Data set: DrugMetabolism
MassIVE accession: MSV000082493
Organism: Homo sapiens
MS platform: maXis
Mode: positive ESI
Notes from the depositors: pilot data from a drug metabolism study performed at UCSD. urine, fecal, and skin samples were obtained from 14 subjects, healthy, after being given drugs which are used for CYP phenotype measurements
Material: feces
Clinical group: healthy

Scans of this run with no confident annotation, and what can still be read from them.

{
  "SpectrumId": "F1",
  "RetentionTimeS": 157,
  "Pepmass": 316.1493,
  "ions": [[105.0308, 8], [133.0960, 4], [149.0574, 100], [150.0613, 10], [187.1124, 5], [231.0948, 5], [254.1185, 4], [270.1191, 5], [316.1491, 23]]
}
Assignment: Candidate ion formulas, none certain: C13H22N3O6+ (score 0.10, explains 80%).

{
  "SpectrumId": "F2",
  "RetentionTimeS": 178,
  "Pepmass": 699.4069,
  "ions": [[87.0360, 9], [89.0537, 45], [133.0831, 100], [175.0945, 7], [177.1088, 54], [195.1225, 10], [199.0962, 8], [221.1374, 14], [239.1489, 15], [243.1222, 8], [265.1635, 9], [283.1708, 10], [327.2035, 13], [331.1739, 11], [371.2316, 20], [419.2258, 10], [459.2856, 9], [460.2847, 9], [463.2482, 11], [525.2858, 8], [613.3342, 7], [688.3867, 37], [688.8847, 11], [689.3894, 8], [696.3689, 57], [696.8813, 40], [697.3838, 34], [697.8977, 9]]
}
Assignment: Unknown.

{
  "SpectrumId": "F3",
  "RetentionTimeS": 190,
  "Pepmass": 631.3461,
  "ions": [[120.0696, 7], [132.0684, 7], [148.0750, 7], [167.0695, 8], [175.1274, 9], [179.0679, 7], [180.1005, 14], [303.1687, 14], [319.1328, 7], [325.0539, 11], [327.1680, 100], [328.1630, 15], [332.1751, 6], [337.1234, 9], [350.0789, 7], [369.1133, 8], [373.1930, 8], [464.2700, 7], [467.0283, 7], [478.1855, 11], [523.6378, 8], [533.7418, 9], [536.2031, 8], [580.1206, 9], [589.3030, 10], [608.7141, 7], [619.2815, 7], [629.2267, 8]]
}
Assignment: Best ion formula, uncertain: C34H48N4NaO6+. Another ion of the same compound would help confirm this.
Annotated peaks: 589.3030 = C31H42N4NaO6+ loss of C3H6; 369.1133 = C16H18N4NaO5+; 350.0789 = C18H12N3O5+; 319.1328 = C21H19O3+; 167.0695 = C9H11O3+; 148.0750 = C9H10NO+

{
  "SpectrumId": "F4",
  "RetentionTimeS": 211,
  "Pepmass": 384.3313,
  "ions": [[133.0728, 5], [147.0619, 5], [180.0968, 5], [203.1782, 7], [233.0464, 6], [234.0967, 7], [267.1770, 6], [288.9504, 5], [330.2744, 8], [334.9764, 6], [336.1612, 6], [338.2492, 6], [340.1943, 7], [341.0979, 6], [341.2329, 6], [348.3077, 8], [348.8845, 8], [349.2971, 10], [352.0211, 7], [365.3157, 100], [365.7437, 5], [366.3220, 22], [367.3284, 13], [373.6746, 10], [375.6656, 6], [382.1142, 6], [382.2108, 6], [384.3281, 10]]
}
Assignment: Unknown.

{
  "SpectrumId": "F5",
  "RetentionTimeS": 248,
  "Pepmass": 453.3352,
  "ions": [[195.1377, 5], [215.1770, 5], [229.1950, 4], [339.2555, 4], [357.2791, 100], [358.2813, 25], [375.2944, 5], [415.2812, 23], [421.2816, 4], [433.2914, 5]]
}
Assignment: Best ion formula, uncertain: C30H45O3+.
Annotated peaks: 357.2791 = C24H37O2+ loss of C6H8O; 229.1950 = C17H25+; 215.1770 = C16H23+; 195.1377 = C12H19O2+

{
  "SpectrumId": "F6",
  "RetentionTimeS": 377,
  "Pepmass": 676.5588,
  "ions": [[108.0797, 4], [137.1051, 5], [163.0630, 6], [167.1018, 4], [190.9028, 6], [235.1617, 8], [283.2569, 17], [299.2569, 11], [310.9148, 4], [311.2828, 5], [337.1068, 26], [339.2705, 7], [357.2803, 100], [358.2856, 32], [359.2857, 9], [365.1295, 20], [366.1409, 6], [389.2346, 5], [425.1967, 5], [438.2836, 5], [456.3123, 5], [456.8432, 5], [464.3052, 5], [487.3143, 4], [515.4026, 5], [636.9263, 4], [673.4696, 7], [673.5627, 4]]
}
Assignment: Best ion formula, uncertain: C42H75O6+. The selected precursor is its M+1 isotope peak.
